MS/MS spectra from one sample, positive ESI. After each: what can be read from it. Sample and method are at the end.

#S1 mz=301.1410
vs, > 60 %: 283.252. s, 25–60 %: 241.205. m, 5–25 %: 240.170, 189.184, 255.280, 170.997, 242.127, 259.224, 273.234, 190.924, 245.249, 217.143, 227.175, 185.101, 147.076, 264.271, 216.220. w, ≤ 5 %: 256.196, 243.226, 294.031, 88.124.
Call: Composition C16H22NaO4+; not identified further. This ion alone may not settle the call. Some main peaks are unassigned, so the spectrum may be mixed. Observed at 12.2 min.

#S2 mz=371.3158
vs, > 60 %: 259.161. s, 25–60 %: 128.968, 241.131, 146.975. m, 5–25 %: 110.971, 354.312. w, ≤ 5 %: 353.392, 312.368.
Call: Composition C22H43O4+; not identified further. This scan alone may not settle the call. Some main peaks are unassigned, so the spectrum may be mixed. Observed at 12.3 min.

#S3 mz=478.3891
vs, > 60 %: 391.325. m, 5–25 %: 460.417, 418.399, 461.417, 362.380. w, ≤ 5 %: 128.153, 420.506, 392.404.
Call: Tentative composition C29H52NO4+. Observed at 12.9 min.
Possible structures for C29H53NO5 [M+H-H2O]+ (probability): Orlistat, CCCCCCCCCCCC(CC1OC(=O)C1CCCCCC)OC(=O)C(CC(C)C)NC=O: 30%; not listed: 70%
Peak assignments: 362.380 C25H48N+; 391.325 C28H41N+•

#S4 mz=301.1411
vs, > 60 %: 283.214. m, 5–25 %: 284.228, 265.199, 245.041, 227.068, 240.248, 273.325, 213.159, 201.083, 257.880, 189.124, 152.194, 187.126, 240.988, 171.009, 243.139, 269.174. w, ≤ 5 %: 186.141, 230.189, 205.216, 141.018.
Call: Tentative composition C16H22NaO4+. This scan alone may not settle the call. Some main peaks are unassigned, so the spectrum may be mixed. Observed at 12.9 min.

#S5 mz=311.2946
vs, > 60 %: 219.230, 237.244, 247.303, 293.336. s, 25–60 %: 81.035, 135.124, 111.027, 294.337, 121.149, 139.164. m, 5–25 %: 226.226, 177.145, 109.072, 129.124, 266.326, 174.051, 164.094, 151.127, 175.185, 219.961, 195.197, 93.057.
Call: Tentative composition C20H39O2+. Observed at 13.0 min.

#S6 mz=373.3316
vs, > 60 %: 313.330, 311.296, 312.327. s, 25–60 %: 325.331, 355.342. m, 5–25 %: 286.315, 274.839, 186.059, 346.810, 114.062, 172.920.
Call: Composition C22H45O4+; not identified further. This scan alone may not settle the call. Observed at 13.0 min.

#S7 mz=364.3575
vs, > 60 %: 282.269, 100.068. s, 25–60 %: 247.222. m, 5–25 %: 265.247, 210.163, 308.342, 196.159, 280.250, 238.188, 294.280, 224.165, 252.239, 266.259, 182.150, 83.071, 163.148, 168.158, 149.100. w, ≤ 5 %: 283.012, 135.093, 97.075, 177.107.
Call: Tentative composition C24H46NO+. This scan alone may not settle the call. Some main peaks are unassigned, so the spectrum may be mixed. Observed at 13.1 min.

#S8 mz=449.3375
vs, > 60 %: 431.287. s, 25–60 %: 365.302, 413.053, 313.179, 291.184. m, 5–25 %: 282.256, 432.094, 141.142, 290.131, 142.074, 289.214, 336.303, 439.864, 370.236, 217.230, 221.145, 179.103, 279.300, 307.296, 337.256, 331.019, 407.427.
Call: Tentative composition C26H45N2O4+. This scan alone may not settle the call. Some main peaks are unassigned, so the spectrum may be mixed. Observed at 13.1 min.

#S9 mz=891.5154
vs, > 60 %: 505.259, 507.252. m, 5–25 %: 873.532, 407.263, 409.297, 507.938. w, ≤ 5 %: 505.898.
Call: Likely formula C50H77O10P ([M+Na]+, ion C50H77NaO10P+). This scan alone may not settle the call. Observed at 13.2 min.
Peak assignments: 409.297 C24H41O5+

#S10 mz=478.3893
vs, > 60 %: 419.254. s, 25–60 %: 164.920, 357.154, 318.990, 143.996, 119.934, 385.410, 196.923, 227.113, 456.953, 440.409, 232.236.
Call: Tentative composition C29H52NO4+. This scan alone may not settle the call. Observed at 13.4 min.

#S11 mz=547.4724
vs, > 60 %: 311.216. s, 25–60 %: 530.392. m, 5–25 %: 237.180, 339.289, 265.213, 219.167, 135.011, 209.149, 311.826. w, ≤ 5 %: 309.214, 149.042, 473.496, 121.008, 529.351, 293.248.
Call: Composition C35H63O4+; not identified further. This scan alone may not settle the call. Some main peaks are unassigned, so the spectrum may be mixed. Observed at 13.5 min.

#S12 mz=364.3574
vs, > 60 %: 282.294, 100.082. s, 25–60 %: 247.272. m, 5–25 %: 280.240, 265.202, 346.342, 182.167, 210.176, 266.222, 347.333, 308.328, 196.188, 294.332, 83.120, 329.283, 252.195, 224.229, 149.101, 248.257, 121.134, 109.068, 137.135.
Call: Tentative composition C24H46NO+. This scan alone may not settle the call. Observed at 13.6 min.

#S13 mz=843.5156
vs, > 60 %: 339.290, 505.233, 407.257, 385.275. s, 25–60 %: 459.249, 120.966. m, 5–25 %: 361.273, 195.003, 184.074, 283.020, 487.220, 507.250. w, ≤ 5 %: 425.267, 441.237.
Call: Tentative composition C46H77NaO10P+. Observed at 14.1 min.
Peak assignments: 184.074 C9H12O4+•; 195.003 C3H9NaO6P+; 283.020 C6H13NaO9P+; 339.290 C21H39O3+; 385.275 C25H37O3+

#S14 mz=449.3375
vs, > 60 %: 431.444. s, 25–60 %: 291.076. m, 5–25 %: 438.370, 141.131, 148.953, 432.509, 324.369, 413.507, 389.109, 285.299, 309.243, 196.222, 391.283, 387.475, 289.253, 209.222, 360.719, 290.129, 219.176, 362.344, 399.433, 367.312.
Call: Tentative composition C26H45N2O4+. This scan alone may not settle the call. Some main peaks are unassigned, so the spectrum may be mixed. Observed at 14.2 min.

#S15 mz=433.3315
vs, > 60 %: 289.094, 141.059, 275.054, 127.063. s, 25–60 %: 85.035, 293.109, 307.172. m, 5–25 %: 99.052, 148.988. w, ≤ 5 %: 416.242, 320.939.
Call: Tentative composition C27H45O4+. This scan alone may not settle the call. Some main peaks are unassigned, so the spectrum may be mixed. Observed at 14.9 min.

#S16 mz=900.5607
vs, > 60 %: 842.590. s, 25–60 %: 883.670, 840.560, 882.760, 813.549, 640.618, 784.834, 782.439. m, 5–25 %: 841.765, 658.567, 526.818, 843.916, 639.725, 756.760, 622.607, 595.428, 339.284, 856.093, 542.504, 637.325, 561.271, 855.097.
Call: Tentative composition C47H83NO13P+. Some main peaks are unassigned, so the spectrum may be mixed. Observed at 15.0 min.

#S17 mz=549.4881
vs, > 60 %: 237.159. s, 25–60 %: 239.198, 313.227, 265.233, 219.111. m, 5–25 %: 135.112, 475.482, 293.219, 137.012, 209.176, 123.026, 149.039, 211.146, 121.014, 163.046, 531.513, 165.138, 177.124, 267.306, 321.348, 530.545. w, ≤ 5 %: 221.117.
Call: Composition C35H65O4+; not identified further. This scan alone may not settle the call. Some main peaks are unassigned, so the spectrum may be mixed. Observed at 15.2 min.

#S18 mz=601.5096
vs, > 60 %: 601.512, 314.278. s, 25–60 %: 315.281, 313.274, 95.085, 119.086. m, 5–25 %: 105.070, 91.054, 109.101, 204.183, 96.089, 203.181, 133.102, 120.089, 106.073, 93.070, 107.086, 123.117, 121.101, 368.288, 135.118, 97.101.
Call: Small ions: 135.118 C10H15+, 133.102 C10H13+, 123.117 C9H15+, 121.101 C9H13+, 119.086 C9H11+, 109.101 C8H13+, 107.086 C8H11+, 105.070 C8H9+, 97.101 C7H13+, 95.085 C7H11+, 93.070 C7H9+, 91.054 C7H7+. Often a marker: 91.054 (benzyl or tropylium); isomers are possible. No formula scored well. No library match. Observed at 15.4 min.

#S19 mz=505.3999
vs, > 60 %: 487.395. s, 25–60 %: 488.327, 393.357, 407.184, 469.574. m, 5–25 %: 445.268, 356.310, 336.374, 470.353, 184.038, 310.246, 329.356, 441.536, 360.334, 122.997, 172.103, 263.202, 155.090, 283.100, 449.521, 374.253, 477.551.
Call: Tentative composition C30H53N2O4+. Observed at 15.4 min.

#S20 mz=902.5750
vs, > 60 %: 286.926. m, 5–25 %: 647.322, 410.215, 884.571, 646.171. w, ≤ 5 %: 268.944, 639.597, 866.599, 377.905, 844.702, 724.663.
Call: Tentative composition C47H85NO13P+. Some main peaks are unassigned, so the spectrum may be mixed. Observed at 15.5 min.

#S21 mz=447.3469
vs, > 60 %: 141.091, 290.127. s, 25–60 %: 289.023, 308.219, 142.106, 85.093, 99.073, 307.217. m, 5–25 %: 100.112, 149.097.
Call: Tentative composition C28H47O4+. Some main peaks are unassigned, so the spectrum may be mixed. Observed at 15.6 min.

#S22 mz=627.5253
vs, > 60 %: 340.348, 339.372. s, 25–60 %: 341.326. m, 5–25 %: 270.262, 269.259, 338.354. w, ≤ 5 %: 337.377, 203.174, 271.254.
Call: Tentative composition C41H69O4+. What was isolated is the M+2 isotope of that ion. Observed at 15.7 min.

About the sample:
Organism or sample type: Homo sapiens
Acquired on: LTQ Orbitrap Velos
Study design: Lipidomics of human cell lines to see how Zika virus infection changes host lipids, especially sphingolipids. Huh7 cells were mock or Zika infected for 24 and 48 h, HEK293T cells expressed ZIKV NS4B versus empty vector, and Huh7 cells were treated with sphingolipid synthesis inhibitors versus vehicle.
Sample: strain: Huh7 cell line; time: 72 h; method: positive ion mode lipidomics, LC-MS/MS; dose: 30 uM; material: cultured cells (lipid extract)
Study: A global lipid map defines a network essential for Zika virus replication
Keywords: lipidomics, Zika virus
MassIVE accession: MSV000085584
